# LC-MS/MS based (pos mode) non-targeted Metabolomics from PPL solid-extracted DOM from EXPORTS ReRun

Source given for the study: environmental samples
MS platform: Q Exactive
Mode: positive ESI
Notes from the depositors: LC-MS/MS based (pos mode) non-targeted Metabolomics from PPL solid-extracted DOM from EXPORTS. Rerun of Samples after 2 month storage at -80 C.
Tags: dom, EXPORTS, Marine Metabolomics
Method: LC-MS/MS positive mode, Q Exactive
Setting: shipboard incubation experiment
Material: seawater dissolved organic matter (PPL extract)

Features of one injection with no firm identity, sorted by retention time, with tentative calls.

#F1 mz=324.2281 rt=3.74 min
50-100%: 114.092 [C6H12NO+] 152.107 [C9H14NO+] 194.117 [C11H16NO2+]
15-50%: 131.118 [C6H15N2O+] 176.107 [C11H14NO+]
4-15%: 74.097 [C4H12N+] 98.060 [C5H8NO+] 110.060 [C6H8NO+] 166.123 [C10H16NO+] 193.134 [C11H17N2O+] 324.228 [precursor]
0-4%: 59.050 69.071 79.055 82.066 96.081 97.065 124.112 126.055 131.086 151.123 307.202
Annotation?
C17H30N3O3+; most likely C17H29N3O3 as [M+H]+. No structure assigned. Estimated probability 0.86.

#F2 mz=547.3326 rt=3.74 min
50-100%: 89.060 [C4H9O2+]
15-50%: 74.097 133.086 [C6H13O3+]
4-15%: 69.034 [C4H5O+] 87.044 [C4H7O2+] 90.038 177.112 [C8H17O4+] 215.105 231.198
Identity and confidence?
Likely dodecaethylene glycol, OCCOCCOCCOCCOCCOCCOCCOCCOCCOCCOCCOCCO (C24H50O13, [M+H]+). Estimated probability 0.81.
Candidates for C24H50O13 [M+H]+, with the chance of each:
- dodecaethylene glycol, OCCOCCOCCOCCOCCOCCOCCOCCOCCOCCOCCOCCO (0.81)
- not listed (0.19)

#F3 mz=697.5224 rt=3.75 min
50-100%: 114.092 [C6H12NO+] 697.522 [precursor]
15-50%: 96.081 [C6H10N+] 209.165 [C12H21N2O+] 227.175 [C12H23N2O2+] 228.159 [C12H22NO3+] 322.249 [C16H30N6O+•]
4-15%: 69.071 [C5H9+] 113.108 [C6H13N2+] 132.102 [C6H14NO2+] 226.191 [C12H24N3O+] 245.186 [C12H25N2O3+] 340.259 [C16H32N6O2+•] 341.243 [C16H31N5O3+•] 358.270 [C18H36N3O4+] 435.334 453.344 [C24H45N4O4+] 471.354 566.428 [C30H56N5O5+] 584.438 679.511
0-4%: 454.327
Which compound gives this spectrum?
Likely NCCCCCC(=O)NCCCCCC(=O)NCCCCCC(=O)NCCCCCC(=O)NCCCCCC(=O)NCCCCCC(=O)O (C36H68N6O7, [M+H]+). Estimated probability 0.79.
Candidates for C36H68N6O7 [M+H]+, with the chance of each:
- NCCCCCC(=O)NCCCCCC(=O)NCCCCCC(=O)NCCCCCC(=O)NCCCCCC(=O)NCCCCCC(=O)O (0.79)
- not listed (0.21)

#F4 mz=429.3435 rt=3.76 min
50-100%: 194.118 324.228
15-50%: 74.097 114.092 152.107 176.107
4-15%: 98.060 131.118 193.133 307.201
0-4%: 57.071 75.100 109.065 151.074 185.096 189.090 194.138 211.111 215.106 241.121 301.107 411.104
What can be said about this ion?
Low-mass fragments fit 152.107 C9H14NO+, 131.118 C6H15N2O+, 114.092 C6H12NO+, 74.097 C4H12N+.

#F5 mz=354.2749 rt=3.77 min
50-100%: 354.275 [precursor]
15-50%: 96.081 [C6H10N+] 114.092 [C6H12NO+]
4-15%: 69.071 [C5H9+] 129.091 [C7H13O2+] 146.118 [C7H16NO2+] 242.175 [C13H24NO3+]
0-4%: 55.055 74.097 79.055 97.065 113.108 [C6H13N2+] 209.165 241.191
Which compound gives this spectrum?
Ion formula probably C19H36N3O3+. Estimated probability 0.62.

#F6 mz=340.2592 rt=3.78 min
50-100%: 96.081 [C6H10N+] 114.092 [C6H12NO+] 209.165 [C12H21N2O+] 322.249 340.259 [precursor]
15-50%: 69.070 [C5H9+] 113.108 [C6H13N2+] 227.175 [C12H23N2O2+]
4-15%: 79.055 [C6H7+] 97.065 [C6H9O+] 115.075 [C6H11O2+] 226.191 [C12H24N3O+] 228.159 [C12H22NO3+]
0-4%: 55.055 71.086 73.065 74.097 115.095 132.102 208.181 210.148
What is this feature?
Likely O=C1CCCCCNC(=O)CCCCCNC(=O)CCCCCN1 (C18H33N3O3, [M+H]+). Estimated probability 0.75.
Candidates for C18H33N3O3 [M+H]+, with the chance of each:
- O=C1CCCCCNC(=O)CCCCCNC(=O)CCCCCN1 (0.75)
- not listed (0.25)

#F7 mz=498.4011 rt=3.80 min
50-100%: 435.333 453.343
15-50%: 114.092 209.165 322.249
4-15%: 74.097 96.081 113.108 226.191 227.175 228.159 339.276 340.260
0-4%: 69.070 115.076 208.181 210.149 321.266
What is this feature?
Neutral losses: C2H7N to 453.343. Low-mass fragments fit 114.092 C6H12NO+, 113.108 C6H13N2+, 96.081 C6H10N+, 74.097 C4H12N+.

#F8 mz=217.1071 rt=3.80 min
50-100%: 111.044 [C6H7O2+] 155.070 [C8H11O3+] 173.081 [C8H13O4+]
15-50%: 83.050 [C5H7O+] 101.060 [C5H9O2+] 129.055 [C6H9O3+] 217.107 [precursor]
4-15%: 55.055 [C4H7+] 85.065 [C5H9O+] 87.045 [C4H7O2+] 89.024 [C3H5O3+] 89.060 [C4H9O2+] 127.076 [C7H11O2+] 198.950 199.096 [C10H15O4+]
0-4%: 67.055 83.086 113.060 143.086 157.101 171.081 171.117
Which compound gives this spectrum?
[M+H]+ of C10H16O5; best candidate, uncertain: Lactone G (AA-DEG), O=C1CCCCC(=O)OCCOCCO1. Estimated probability 0.52.
Candidates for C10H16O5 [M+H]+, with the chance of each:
- Lactone G (AA-DEG), O=C1CCCCC(=O)OCCOCCO1 (0.52)
- not listed (0.48)

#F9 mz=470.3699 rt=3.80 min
50-100%: 74.097 [C4H12N+] 114.092 [C6H12NO+]
15-50%: 435.330 453.345 [C24H45N4O4+] 470.370 [precursor]
4-15%: 57.071 [C4H9+] 75.067 96.081 [C6H10N+] 137.058 189.090 209.164 [C10H19N5+•] 227.174 228.158 317.140 322.247
Identity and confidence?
C24H48N5O4+; most likely C24H47N5O4 as [M+H]+. No structure assigned. This scan alone may not settle the call. Estimated probability 0.77.
Candidates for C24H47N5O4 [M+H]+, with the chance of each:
- NCCCCCC(=O)NCCCCCC(=O)NCCCCCC(=O)NCCCCCC(N)=O (in silico) (0.11)
- not listed (0.89)

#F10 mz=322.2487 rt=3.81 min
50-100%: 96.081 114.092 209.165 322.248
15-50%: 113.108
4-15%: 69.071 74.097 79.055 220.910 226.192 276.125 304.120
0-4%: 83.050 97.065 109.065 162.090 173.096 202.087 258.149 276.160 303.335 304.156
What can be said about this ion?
Ranked ion formulas (unconfirmed): C18H32N3O2+, score 0.66. Under C18H32N3O2+: assigned ions: 226.192 C12H24N3O+, 209.165 C12H21N2O+, 114.092 C6H12NO+, 113.108 C6H13N2+, 96.081 C6H10N+, 79.055 C6H7+, 74.097 C4H12N+, 69.071 C5H9+.

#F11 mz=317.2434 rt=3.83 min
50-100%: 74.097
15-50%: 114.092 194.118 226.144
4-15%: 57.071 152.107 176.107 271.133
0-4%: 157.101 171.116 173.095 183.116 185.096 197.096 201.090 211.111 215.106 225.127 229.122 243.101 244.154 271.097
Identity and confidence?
Low-mass fragments fit 114.092 C6H12NO+, 74.097 C4H12N+. Ranked ion formulas (unconfirmed): C16H33N2O4+, score 0.18.

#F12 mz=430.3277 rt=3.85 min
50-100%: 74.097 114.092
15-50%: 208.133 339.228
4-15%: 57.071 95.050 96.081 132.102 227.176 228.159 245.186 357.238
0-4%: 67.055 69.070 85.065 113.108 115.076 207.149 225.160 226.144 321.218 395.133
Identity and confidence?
Low-mass fragments fit 132.102 C6H14NO2+, 114.092 C6H12NO+, 96.081 C6H10N+, 95.050 C6H7O+, 74.097 C4H12N+. Ranked ion formulas (unconfirmed): C22H44N3O5+, score 0.25.

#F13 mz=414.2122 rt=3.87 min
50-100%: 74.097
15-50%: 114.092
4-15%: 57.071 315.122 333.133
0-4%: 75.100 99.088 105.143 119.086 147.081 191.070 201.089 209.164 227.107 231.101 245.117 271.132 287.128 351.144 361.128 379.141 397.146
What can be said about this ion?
Low-mass fragments fit 114.092 C6H12NO+, 74.097 C4H12N+.

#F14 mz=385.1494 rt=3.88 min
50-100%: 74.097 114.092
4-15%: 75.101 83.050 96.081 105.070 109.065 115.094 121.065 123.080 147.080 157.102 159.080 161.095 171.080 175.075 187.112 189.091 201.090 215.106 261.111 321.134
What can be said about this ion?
Composition C18H25O9+; not identified further. This scan alone may not settle the call. Much of the strong signal is not assigned to this ion.

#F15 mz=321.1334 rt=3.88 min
50-100%: 114.092
15-50%: 119.086 [C9H11+] 133.101 [C10H13+] 143.085 [C11H11+] 145.101 [C11H13+] 151.075 [C9H11O2+] 157.101 [C12H13+] 159.081 [C11H11O+] 159.116 [C12H15+] 173.096 [C12H13O+] 175.111 [C12H15O+] 183.117 [C14H15+] 185.133 [C14H17+] 187.110 201.091 [C13H13O2+] 215.107 [C14H15O2+] 229.121 231.138 [C15H19O2+] 233.117 [C14H17O3+] 257.117 275.128 [C16H19O4+] 303.124 [C17H19O5+]
Annotation?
C17H21O6+; most likely C17H20O6 as [M+H]+. No structure assigned. Estimated probability 0.83.

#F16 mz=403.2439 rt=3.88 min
50-100%: 114.092 [C6H12NO+]
15-50%: 74.097 [C4H12N+]
4-15%: 96.081 [C6H10N+] 112.076 [C6H10NO+] 132.102 [C6H14NO2+] 226.144 [C12H20NO3+] 228.160 [C12H22NO3+] 311.127 385.232
0-4%: 70.066 75.100 95.050 111.044 147.080 157.101 159.079 165.091 225.089 269.118 339.123 357.131 385.128
Best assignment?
Ion formula probably C19H35N2O7+. Estimated probability 0.56.

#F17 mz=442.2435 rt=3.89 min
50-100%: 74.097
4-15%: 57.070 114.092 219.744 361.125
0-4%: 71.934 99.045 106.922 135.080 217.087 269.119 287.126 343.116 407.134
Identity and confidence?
Low-mass fragments fit 114.092 C6H12NO+, 74.097 C4H12N+, 57.070 C4H9+. Ranked ion formulas (unconfirmed): C22H36NO8+, score 0.59.

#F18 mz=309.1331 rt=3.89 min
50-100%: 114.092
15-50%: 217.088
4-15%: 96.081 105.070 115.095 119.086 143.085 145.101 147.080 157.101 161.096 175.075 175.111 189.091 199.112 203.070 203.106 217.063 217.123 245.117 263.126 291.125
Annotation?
Composition C16H21O6+; not identified further. This ion alone may not settle the call. Much of the strong signal is not assigned to this ion.

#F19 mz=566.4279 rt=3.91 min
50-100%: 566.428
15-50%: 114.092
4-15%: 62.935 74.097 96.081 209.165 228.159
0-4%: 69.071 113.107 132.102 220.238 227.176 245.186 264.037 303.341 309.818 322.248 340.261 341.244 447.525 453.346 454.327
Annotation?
Low-mass fragments fit 132.102 C6H14NO2+, 114.092 C6H12NO+, 96.081 C6H10N+, 74.097 C4H12N+.

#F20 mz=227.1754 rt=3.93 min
50-100%: 114.092 [C6H12NO+] 227.175 [precursor]
15-50%: 153.111
4-15%: 69.071 [C5H9+] 96.081 [C6H10N+] 97.065 [C6H9O+] 115.094 131.118 [C6H15N2O+] 139.075 [C8H11O2+] 152.107 [C9H14NO+] 167.070 181.085 181.102 195.122 199.112 209.165 [C12H21N2O+] 217.924
0-4%: 71.086 109.102 135.081 171.080 177.110
What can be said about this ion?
Composition C12H23N2O2+; not identified further. This scan alone may not settle the call. Estimated probability 0.97.

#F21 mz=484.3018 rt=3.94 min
50-100%: 74.097 [C4H12N+] 114.092 [C6H12NO+]
15-50%: 226.144 [C12H20NO3+] 339.227
4-15%: 57.071 [C4H9+] 96.082 [C6H10N+] 112.076 [C6H10NO+] 130.086 [C6H12NO2+] 225.159 228.160 [C12H22NO3+] 243.170 466.293 [C24H40N3O6+]
0-4%: 69.070 299.339 303.339 356.258 430.160 468.736 484.300 [precursor]
Annotation?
Ion formula probably C24H42N3O7+. Estimated probability 0.55.

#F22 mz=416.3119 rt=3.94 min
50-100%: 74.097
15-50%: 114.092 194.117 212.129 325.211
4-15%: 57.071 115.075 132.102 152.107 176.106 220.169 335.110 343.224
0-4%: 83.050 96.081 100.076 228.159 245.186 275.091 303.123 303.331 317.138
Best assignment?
Low-mass fragments fit 114.092 C6H12NO+, 74.097 C4H12N+. Ranked ion formulas (unconfirmed): C21H42N3O5+, score 0.12.
